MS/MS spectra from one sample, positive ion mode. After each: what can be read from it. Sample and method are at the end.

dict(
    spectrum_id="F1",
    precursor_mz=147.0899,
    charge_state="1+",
    peak_list=[(50.0141, 17), (51.0224, 100, "C4H3+"), (52.0279, 33), (53.0363, 9), (63.0236, 13, "C5H3+"), (64.0270, 3), (65.0379, 3), (66.0346, 4), (67.0296, 2), (75.0219, 8), (77.0374, 3), (78.0325, 20, "C5H4N+"), (93.0529, 4), (104.0473, 9), (105.0555, 2), (116.0509, 2), (118.0590, 7)]
)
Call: [M+H]+ of C9H10N2; best candidate, uncertain: Dimethylbenzimidazole, Cc1cc2nc[nH]c2cc1C. RT 44 s.
Candidates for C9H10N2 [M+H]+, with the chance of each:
Dimethylbenzimidazole, Cc1cc2nc[nH]c2cc1C, p=51%
1,3-Dimethylpyrrolo[1,2-a]pyrazine, Cc1cn2cccc2c(C)n1, p=6%
3,4-Dimethylpyrrolo[1,2-a]pyrazine, Cc1ncc2cccn2c1C, p=5%
something else, p=38%

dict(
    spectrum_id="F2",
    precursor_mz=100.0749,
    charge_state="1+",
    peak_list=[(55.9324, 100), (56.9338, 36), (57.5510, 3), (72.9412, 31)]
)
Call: Tentative composition C5H10NO+. Much of the strong signal is not assigned to this ion. RT 46 s.

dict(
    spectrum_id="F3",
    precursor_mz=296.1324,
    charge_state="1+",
    peak_list=[(54.0325, 17, "C3H4N+"), (55.0158, 8), (57.0432, 27, "C2H5N2+"), (57.0694, 10, "C4H9+"), (65.0389, 9, "C5H5+"), (66.0208, 23), (67.0280, 35, "C3H3N2+"), (69.0454, 12, "C3H5N2+"), (71.0119, 29, "C3H3O2+"), (73.0256, 8), (81.0436, 14, "C4H5N2+"), (93.0317, 100), (94.0407, 22, "C4H4N3+"), (95.0452, 9), (108.0434, 27, "C6H6NO+"), (119.0320, 18), (120.0434, 86, "C7H6NO+"), (121.0505, 50), (122.0536, 35), (123.0636, 21), (130.0672, 21), (132.0402, 11, "C3H6N3O3+"), (135.0648, 16), (146.0709, 10, "C8H8N3+"), (149.0666, 24), (150.0597, 10), (162.0729, 10), (164.0938, 19)]
)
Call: [M+H]+ of C12H17N5O4; best candidate, uncertain: N6,N6-Dimethyladenosine, CN(C)c1ncnc2c1ncn2C1OC(CO)C(O)C1O. RT 47 s.
Candidates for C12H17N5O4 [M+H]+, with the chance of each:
N6,N6-Dimethyladenosine, CN(C)c1ncnc2c1ncn2C1OC(CO)C(O)C1O, p=61%
something else, p=39%

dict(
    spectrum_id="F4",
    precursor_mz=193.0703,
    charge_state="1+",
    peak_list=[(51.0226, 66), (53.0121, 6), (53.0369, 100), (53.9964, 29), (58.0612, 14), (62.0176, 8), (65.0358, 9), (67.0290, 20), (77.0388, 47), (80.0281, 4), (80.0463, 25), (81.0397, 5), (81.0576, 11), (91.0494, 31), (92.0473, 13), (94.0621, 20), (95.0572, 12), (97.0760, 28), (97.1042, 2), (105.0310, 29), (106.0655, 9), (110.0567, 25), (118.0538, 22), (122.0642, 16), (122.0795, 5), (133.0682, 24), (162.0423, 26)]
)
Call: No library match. Candidate ion formulas, none certain: C8H9N4O2+ (81% of fragment height); C7H13O6+ (28% of fragment height). Fragments with one fitting formula: 97.0760 C5H9N2+, 77.0388 C6H5+, 67.0290 C3H3N2+, 53.0121 C2HN2+. RT 47 s.

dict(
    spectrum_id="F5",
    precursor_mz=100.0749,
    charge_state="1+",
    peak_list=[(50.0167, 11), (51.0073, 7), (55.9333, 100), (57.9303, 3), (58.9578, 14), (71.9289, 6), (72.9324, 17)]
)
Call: Tentative composition C5H10NO+. Much of the strong signal is not assigned to this ion. RT 50 s.

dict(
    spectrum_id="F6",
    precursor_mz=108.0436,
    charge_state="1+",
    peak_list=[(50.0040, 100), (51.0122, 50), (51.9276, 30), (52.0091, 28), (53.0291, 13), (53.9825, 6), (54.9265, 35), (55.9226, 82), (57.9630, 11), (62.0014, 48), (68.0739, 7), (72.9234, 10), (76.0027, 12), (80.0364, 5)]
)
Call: Tentative composition C6H6NO+. This scan alone may not settle the call. Much of the strong signal is not assigned to this ion. RT 51 s.

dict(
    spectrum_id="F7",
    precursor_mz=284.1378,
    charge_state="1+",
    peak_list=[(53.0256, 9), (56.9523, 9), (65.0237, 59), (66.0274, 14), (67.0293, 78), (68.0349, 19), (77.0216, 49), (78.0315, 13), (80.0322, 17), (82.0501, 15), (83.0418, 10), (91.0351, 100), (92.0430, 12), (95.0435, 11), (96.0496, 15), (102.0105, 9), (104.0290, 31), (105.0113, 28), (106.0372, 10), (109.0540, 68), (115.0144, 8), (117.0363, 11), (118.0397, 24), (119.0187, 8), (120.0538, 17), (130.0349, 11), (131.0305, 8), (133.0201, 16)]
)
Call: Composition C16H18N3O2+; not identified further. This scan alone may not settle the call. Much of the strong signal is not assigned to this ion. RT 52 s.

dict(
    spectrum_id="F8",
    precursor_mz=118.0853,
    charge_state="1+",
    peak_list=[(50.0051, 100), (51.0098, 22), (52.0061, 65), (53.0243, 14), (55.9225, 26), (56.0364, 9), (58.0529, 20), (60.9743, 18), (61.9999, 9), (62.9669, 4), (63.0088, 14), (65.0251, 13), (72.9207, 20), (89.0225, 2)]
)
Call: Tentative composition C5H12NO2+. Much of the strong signal is not assigned to this ion. RT 52 s.

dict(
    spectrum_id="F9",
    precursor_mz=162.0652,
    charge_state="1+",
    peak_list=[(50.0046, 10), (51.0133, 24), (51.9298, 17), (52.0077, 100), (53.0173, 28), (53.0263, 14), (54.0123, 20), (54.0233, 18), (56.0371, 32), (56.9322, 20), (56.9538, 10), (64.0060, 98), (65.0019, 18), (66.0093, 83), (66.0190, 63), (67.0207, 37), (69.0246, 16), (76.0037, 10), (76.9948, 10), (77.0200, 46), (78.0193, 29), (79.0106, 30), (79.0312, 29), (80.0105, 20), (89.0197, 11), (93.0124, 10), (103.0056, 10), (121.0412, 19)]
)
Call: Composition C8H8N3O+; not identified further. This scan alone may not settle the call. Much of the strong signal is not assigned to this ion. RT 53 s.

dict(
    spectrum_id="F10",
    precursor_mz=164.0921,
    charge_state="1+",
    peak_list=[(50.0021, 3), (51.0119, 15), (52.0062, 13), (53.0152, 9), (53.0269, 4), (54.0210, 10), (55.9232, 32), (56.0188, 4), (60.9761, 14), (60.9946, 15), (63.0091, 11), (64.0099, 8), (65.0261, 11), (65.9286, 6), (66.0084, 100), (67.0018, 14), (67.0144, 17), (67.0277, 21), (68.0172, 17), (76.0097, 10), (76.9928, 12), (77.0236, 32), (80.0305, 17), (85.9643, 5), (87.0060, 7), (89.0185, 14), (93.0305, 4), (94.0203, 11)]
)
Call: Composition C7H10N5+; not identified further. This scan alone may not settle the call. Much of the strong signal is not assigned to this ion. RT 53 s.

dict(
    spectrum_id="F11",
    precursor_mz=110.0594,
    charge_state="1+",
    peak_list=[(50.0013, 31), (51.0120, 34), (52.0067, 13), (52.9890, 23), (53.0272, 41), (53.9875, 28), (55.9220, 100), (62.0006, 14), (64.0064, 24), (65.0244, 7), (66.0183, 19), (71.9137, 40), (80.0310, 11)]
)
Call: C6H8NO+; most likely C6H7NO as [M+H]+. No structure assigned. Much of the strong signal is not assigned to this ion. RT 53 s.

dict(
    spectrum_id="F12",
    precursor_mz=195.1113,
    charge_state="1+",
    peak_list=[(51.0238, 10, "C4H3+"), (52.0169, 32, "C3H2N+"), (53.0392, 44, "C4H5+"), (54.0329, 23, "C3H4N+"), (55.0377, 43), (56.0263, 28), (65.0382, 6, "C5H5+"), (68.0482, 52, "C4H6N+"), (68.9953, 34, "C3HO2+"), (70.0644, 100, "C4H8N+"), (72.9325, 7), (74.0122, 9), (75.0204, 27), (77.0340, 32), (79.0505, 19), (87.0231, 19), (89.0369, 18, "C7H5+"), (92.0442, 12), (94.0643, 9, "C6H8N+"), (95.0577, 7), (97.9888, 18), (106.0657, 29, "C7H8N+"), (107.0543, 9), (117.0538, 15), (118.0477, 8), (136.0708, 21), (137.9044, 7), (152.0551, 15)]
)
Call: Tentatively O=C1C2CCCN2C(=O)C2CCCN12 or a related isomer (C10H14N2O2, [M+H]+). This scan alone may not settle the call. RT 57 s.
Candidates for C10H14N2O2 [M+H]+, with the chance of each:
O=C1C2CCCN2C(=O)C2CCCN12, p=57%
C=CCC1NC(=O)C2CCCN2C1=O, p=4%
something else, p=39%

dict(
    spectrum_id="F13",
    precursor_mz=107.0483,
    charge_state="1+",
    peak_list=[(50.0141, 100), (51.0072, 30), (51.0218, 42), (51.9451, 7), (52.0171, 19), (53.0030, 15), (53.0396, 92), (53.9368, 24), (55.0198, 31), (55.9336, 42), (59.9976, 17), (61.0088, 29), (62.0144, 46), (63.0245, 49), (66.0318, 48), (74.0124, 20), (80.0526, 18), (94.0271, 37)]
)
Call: Composition C7H7O+; not identified further. This scan alone may not settle the call. Much of the strong signal is not assigned to this ion. RT 57 s.

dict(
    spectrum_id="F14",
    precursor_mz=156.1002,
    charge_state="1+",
    peak_list=[(51.0238, 48, "C4H3+"), (52.0236, 9), (55.9336, 8), (56.0476, 10), (62.0169, 23), (63.0215, 42, "C5H3+"), (64.0273, 24), (65.0376, 100, "C5H5+"), (70.0615, 10), (74.0151, 61), (75.0200, 22), (76.0160, 33), (76.0281, 18), (77.0378, 99, "C6H5+"), (78.0424, 31), (82.0663, 11, "C5H8N+"), (87.0191, 10), (89.0372, 59, "C7H5+"), (90.0454, 8), (91.0547, 9, "C7H7+"), (99.0046, 11), (101.0383, 18), (102.0412, 24), (113.0388, 18), (115.0513, 49), (115.0622, 18), (129.0572, 11), (154.0620, 18)]
)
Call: C8H14NO2+; most likely C8H13NO2 as [M+H]+. No structure assigned. This scan alone may not settle the call. RT 58 s.

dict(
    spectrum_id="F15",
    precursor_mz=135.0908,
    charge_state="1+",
    peak_list=[(50.0147, 29), (51.0226, 87, "C4H3+"), (53.0025, 3), (53.0375, 10, "C4H5+"), (54.0312, 4), (55.0172, 14), (55.9342, 100), (62.0143, 7), (63.0192, 11), (64.0166, 14, "C4H2N+"), (64.9674, 11), (65.0381, 12, "C5H5+"), (66.0148, 5), (74.0138, 41), (75.0174, 17), (81.9322, 10), (106.9549, 11)]
)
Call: C8H11N2+; most likely C8H10N2 as [M+H]+. No structure assigned. This scan alone may not settle the call. RT 59 s.

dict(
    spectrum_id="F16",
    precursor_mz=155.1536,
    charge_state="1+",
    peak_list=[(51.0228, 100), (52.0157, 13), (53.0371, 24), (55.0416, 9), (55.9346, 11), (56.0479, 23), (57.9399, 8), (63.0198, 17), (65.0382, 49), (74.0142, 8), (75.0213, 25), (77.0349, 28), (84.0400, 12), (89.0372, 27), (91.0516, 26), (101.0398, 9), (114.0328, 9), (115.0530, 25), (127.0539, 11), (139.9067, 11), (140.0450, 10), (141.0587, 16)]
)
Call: Composition C9H19N2+; not identified further. This scan alone may not settle the call. Much of the strong signal is not assigned to this ion. RT 59 s.

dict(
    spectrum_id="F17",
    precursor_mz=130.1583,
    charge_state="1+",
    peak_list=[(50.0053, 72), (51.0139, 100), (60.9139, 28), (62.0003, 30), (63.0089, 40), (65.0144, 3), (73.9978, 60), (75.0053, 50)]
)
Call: Tentative composition C8H20N+. Much of the strong signal is not assigned to this ion. RT 61 s.

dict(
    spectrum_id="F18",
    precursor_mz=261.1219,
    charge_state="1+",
    peak_list=[(51.0141, 19), (55.0087, 8), (56.0115, 5, "C2H2NO+"), (56.0411, 6), (65.0266, 14), (67.0270, 8), (68.0353, 5), (69.0378, 5), (70.0518, 97), (71.0005, 5), (71.0559, 6), (76.0042, 11, "CH2NO3+"), (77.0240, 100, "C2H5O3+"), (78.0277, 5), (79.0367, 9), (81.0159, 7), (81.0403, 8), (89.0213, 5), (91.0358, 41), (92.0284, 10), (93.0355, 6), (97.0184, 4), (103.0330, 7), (107.0260, 45), (108.0356, 5), (145.0560, 7), (152.0288, 9), (244.0327, 5)]
)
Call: Composition C14H17N2O3+; not identified further. This scan alone may not settle the call. RT 63 s.

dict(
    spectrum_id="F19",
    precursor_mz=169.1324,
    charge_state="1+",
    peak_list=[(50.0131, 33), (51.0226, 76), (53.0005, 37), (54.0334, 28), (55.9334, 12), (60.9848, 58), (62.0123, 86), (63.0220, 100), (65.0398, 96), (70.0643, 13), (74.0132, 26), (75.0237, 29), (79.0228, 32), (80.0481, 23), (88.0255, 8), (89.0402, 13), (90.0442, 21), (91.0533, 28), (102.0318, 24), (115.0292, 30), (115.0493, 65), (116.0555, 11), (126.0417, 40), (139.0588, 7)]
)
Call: Composition C9H17N2O+; not identified further. Another ion of the same compound would help confirm this. Much of the strong signal is not assigned to this ion. RT 64 s.

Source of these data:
Source: Antarctic bacteria
Instrument: Agilent QTOF
Medium: M2
Title: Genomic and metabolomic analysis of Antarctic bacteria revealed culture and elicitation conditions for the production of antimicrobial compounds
Keywords: Metabolome, Antarctic, Bacteria
